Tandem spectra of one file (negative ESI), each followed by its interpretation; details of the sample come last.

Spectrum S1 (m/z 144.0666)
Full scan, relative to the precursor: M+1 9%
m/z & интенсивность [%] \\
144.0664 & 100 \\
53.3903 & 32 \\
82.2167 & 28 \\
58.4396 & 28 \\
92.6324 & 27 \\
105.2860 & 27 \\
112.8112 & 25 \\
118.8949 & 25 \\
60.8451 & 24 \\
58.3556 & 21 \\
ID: Ion formula C6H10NO3-; adduct and structure open. A better scan would help confirm this. Some main peaks are unassigned, so the spectrum may be mixed. RT = 70 s Collision energy 25.

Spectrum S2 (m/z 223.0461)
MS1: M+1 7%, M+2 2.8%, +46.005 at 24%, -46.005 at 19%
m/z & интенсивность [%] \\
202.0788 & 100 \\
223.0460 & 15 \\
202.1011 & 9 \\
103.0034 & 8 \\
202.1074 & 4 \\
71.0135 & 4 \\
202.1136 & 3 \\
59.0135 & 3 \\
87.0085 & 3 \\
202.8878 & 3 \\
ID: Tentative composition C7H11O8-. Some main peaks are unassigned, so the spectrum may be mixed. RT = 123 s Collision energy 25.

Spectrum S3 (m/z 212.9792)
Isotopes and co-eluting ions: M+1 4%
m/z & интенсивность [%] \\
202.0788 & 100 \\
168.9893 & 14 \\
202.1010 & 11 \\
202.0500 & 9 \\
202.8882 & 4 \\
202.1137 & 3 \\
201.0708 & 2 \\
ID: Ion formula C4F7O2-; adduct and structure open. Some main peaks are unassigned, so the spectrum may be mixed. RT = 84 s Collision energy 25.

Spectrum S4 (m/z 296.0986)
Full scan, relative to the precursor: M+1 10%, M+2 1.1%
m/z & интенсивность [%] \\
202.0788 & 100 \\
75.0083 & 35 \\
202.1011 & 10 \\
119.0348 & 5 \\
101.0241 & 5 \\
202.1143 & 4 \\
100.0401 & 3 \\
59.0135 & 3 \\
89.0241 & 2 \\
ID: No confident match or formula. RT = 143 s Collision energy 25.

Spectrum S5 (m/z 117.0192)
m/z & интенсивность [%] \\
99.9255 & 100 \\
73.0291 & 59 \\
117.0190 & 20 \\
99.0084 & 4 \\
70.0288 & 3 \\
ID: Likely formula C4H6O4 ([M-H]-, ion C4H5O4-). The spectrum may be mixed. RT = 24 s Collision energy 25.

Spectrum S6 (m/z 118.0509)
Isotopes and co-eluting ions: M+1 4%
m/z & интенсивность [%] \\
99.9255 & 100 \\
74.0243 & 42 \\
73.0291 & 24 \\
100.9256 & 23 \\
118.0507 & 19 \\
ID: Assigned ions: 74.0243 C2H4NO2-, 73.0291 C3H5O2-. Ion formula C4H8NO3-; adduct and structure open. RT = 120 s Collision energy 25.

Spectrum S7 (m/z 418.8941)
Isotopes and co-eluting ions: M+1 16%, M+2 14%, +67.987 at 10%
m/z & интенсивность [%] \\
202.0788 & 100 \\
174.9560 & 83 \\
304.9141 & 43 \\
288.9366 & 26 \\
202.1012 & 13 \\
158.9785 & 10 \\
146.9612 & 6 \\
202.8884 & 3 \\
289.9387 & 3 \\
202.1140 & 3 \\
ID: Reads as inorganic or metal-containing ion. Estimated probability 0.80. RT = 94 s Collision energy 25.

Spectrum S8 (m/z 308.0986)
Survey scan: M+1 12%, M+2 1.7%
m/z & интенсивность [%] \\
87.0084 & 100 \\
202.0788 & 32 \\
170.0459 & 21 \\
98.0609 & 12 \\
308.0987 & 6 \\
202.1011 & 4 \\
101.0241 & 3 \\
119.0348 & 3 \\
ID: Fragments: 170.0459 C7H8NO4-, 87.0084 C3H3O3-. Tentatively Aceneuramic acid, CC(=O)NC(C(O)CC(=O)C(=O)O)C(O)C(O)C(O)CO or a related isomer (C11H19NO9, [M-H]-). Estimated probability 0.57. RT = 142 s Collision energy 25.
Ranked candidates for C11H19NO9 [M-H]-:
N-acetylneuraminate, CC(=O)NC1C(O)CC(O)(C(=O)O)OC1C(O)C(O)CO 0.30
Aceneuramic acid, CC(=O)NC(C(O)CC(=O)C(=O)O)C(O)C(O)C(O)CO 0.20
CC(=O)NC(O)(CC(=O)C(=O)O)CC(O)C(O)C(O)CO 0.08
CC(=O)NC1C(O)CC2(OC1C(O)C(O)CO)OC2(O)O 0.07
CN(C=O)C1C(O)CC(O)(C(=O)O)OC1C(O)C(O)CO 0.04
something else 0.31

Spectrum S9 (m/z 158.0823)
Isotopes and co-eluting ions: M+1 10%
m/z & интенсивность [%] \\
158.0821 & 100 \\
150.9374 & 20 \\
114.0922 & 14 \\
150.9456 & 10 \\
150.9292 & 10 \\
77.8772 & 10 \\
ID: Likely formula C7H13NO3 ([M-H]-, ion C7H12NO3-). RT = 151 s Collision energy 25.

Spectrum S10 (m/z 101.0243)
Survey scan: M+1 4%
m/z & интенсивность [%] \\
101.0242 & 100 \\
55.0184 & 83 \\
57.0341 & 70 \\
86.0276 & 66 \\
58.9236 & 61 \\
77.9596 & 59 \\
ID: Fragment formulas: 57.0341 C3H5O-, 55.0184 C3H3O-. Ion formula C4H5O3-; adduct and structure open. RT = 142 s Collision energy 25.

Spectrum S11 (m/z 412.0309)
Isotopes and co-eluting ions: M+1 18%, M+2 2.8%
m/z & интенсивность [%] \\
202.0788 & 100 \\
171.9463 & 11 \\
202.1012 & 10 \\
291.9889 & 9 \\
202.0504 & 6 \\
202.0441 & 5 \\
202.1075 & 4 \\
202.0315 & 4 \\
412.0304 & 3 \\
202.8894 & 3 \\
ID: Probably not a sample metabolite as such: copper adduct ion, CuC13H19NO10-. Estimated probability 0.52. RT = 126 s Collision energy 25.

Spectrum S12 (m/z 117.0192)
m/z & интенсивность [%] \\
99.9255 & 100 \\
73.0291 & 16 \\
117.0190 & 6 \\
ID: Likely formula C4H6O4 ([M-H]-, ion C4H5O4-). The spectrum may be mixed. RT = 77 s Collision energy 25.

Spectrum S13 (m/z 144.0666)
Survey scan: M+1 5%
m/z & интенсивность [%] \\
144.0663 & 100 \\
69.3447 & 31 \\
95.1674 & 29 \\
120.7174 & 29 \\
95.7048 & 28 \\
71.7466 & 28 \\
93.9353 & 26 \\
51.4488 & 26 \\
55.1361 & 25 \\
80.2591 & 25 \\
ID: Ion formula C6H10NO3-; adduct and structure open. A better scan would help confirm this. Some main peaks are unassigned, so the spectrum may be mixed. RT = 35 s Collision energy 25.

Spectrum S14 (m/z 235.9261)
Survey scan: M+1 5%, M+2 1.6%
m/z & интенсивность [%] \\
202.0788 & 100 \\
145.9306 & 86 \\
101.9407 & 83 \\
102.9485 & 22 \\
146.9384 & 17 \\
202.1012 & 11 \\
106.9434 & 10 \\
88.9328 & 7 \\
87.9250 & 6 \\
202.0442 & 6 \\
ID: Reads as inorganic or metal-containing ion. Estimated probability 0.80. RT = 59 s Collision energy 25.

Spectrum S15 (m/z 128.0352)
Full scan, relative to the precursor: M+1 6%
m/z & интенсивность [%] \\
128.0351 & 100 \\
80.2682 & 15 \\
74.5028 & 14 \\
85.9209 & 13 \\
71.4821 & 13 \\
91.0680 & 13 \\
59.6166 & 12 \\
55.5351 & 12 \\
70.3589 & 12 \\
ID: Ion formula C5H6NO3-; adduct and structure open. This ion alone may not settle the call. Some main peaks are unassigned, so the spectrum may be mixed. RT = 121 s Collision energy 25.

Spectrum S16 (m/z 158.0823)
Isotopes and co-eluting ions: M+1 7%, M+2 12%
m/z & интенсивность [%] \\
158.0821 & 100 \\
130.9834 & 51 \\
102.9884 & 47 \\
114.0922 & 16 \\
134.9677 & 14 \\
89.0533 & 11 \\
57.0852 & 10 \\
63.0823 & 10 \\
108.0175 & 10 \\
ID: Likely formula C7H13NO3 ([M-H]-, ion C7H12NO3-). Some main peaks are unassigned, so the spectrum may be mixed. RT = 112 s Collision energy 25.

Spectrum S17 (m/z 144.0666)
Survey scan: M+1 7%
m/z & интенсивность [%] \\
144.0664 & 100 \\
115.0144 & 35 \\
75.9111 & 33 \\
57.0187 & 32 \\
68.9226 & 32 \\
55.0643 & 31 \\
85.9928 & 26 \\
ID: Likely formula C6H11NO3 ([M-H]-, ion C6H10NO3-). Some main peaks are unassigned, so the spectrum may be mixed. RT = 113 s Collision energy 25.

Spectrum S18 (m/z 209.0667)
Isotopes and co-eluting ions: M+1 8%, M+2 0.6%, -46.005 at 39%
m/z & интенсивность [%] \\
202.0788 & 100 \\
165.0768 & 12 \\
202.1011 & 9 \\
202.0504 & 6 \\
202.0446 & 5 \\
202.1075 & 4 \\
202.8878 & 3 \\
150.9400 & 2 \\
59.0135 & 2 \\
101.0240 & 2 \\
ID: Ion formula C7H13O7-; adduct and structure open. Some main peaks are unassigned, so the spectrum may be mixed. RT = 144 s Collision energy 25.

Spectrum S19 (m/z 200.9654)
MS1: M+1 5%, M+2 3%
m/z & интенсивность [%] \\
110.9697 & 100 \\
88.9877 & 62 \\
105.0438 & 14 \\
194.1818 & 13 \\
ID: Reads as inorganic or metal-containing ion. Estimated probability 0.65. RT = 104 s Collision energy 25.

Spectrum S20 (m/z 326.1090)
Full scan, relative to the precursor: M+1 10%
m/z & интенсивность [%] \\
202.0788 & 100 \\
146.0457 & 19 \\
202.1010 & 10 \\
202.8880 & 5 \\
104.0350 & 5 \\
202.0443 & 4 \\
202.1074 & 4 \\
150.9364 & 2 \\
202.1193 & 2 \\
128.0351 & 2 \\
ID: Precursor loses C6H12O6 to 146.0457. RT = 124 s Collision energy 25.

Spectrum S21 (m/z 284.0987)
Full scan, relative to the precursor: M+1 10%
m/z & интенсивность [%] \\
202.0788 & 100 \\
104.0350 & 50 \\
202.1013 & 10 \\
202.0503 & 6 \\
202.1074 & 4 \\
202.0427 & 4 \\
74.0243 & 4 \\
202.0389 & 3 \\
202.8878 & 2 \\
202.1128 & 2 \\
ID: Precursor loses C6H12O6 to 104.0350. RT = 120 s Collision energy 25.

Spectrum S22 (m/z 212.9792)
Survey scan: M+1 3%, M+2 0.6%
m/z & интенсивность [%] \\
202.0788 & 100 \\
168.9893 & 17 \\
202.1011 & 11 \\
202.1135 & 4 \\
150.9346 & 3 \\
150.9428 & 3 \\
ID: Ion formula C4F7O2-; adduct and structure open. Some main peaks are unassigned, so the spectrum may be mixed. RT = 140 s Collision energy 25.

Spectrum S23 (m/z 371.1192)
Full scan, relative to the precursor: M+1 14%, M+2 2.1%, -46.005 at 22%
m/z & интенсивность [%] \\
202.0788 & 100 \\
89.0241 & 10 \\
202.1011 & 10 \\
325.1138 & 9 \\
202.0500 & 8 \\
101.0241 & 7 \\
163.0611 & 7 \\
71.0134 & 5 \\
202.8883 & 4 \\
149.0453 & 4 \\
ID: Assigned ions: 325.1138 C12H21O10-, 163.0611 C6H11O5-, 101.0241 C4H5O3-, 89.0241 C3H5O3-. Ion formula C13H23O12-; adduct and structure open. Some main peaks are unassigned, so the spectrum may be mixed. RT = 142 s Collision energy 25.

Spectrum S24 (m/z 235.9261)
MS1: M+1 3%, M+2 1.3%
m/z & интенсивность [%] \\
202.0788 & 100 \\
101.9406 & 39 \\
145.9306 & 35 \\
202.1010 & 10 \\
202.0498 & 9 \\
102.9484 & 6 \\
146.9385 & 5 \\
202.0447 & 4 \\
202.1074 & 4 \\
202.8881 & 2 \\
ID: Reads as inorganic or metal-containing ion. Estimated probability 0.80. RT = 112 s Collision energy 25.

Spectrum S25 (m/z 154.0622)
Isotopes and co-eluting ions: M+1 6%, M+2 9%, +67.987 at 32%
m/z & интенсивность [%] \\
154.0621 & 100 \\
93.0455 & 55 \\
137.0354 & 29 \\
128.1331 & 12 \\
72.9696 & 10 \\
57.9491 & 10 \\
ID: Main product ions: 137.0354 C6H5N2O2-, 93.0455 C5H5N2-. Tentatively histidine, NC(Cc1c[nH]cn1)C(=O)O or a related isomer (C6H9N3O2, [M-H]-). Class: Carboxylic acids and derivatives. Estimated probability 0.53. RT = 106 s Collision energy 25.
Ranked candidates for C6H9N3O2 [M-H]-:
histidine, NC(Cc1c[nH]cn1)C(=O)O 0.49
3-Imidazolyl-alanine, NC(Cc1ncc[nH]1)C(=O)O 0.11
something else 0.40

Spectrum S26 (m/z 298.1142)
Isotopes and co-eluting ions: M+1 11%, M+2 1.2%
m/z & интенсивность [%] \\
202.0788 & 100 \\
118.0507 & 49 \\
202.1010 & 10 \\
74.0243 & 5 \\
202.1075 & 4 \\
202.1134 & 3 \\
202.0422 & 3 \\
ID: Precursor loses C6H12O6 to 118.0507. RT = 121 s Collision energy 25.

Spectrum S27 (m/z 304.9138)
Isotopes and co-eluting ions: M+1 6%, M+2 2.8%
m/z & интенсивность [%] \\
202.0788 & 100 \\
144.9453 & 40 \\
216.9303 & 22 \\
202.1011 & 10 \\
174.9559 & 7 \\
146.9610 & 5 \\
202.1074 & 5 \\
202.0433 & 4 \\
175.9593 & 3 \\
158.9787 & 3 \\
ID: Reads as inorganic or metal-containing ion. Estimated probability 0.65. RT = 91 s Collision energy 25.

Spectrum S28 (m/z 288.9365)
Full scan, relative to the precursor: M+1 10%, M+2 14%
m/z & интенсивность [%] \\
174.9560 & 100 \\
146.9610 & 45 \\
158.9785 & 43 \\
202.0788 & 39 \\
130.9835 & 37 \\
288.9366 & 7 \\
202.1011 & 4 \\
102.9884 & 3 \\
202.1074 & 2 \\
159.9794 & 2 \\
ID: Reads as inorganic or metal-containing ion. Estimated probability 0.80. RT = 94 s Collision energy 25.

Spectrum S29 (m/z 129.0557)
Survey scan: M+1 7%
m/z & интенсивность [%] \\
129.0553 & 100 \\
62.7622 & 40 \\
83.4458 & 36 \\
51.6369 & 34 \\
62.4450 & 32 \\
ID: Ion formula C6H9O3-; adduct and structure open. A better scan would help confirm this. Some main peaks are unassigned, so the spectrum may be mixed. RT = 52 s Collision energy 25.

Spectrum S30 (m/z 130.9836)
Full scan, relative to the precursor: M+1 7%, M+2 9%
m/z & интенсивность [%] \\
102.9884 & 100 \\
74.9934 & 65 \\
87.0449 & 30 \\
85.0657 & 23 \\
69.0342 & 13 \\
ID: Precursor loses CO to 102.9884. RT = 93 s Collision energy 25.

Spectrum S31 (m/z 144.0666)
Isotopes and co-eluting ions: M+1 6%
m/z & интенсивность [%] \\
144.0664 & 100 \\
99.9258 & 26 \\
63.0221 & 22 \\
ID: Ion formula C6H10NO3-; adduct and structure open. A better scan would help confirm this. RT = 85 s Collision energy 25.

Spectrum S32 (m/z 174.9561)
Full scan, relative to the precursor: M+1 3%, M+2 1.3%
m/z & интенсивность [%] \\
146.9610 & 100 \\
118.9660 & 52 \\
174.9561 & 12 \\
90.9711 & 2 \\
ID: Probably not a sample metabolite as such: calcium adduct ion, CaC3H3O6-. Estimated probability 0.89. RT = 92 s Collision energy 25.

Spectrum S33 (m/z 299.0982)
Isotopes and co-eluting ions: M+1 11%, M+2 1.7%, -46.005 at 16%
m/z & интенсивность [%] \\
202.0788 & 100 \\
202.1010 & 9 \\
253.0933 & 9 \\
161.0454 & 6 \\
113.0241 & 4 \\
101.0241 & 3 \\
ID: Ion formula C10H19O10-; adduct and structure open. Some main peaks are unassigned, so the spectrum may be mixed. RT = 141 s Collision energy 25.

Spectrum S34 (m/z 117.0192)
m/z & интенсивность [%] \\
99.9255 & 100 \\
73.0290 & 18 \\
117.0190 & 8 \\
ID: Likely formula C4H6O4 ([M-H]-, ion C4H5O4-). The spectrum may be mixed. RT = 113 s Collision energy 25.

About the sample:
Species: Homo sapiens
Mass spectrometer: Thermo Fisher Scientific Orbitrap Fusion
Material: infant stool
Extract: methanol
Clinical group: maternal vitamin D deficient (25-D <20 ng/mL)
This injection: sample source: Infant Stool MS Ionization; vitamin d status: Low; chromatography: Reversed phase; Phenomenex Luna C18 (100 mm x 1 mm, 3-micron, 100 angstrom Pore)
Dataset: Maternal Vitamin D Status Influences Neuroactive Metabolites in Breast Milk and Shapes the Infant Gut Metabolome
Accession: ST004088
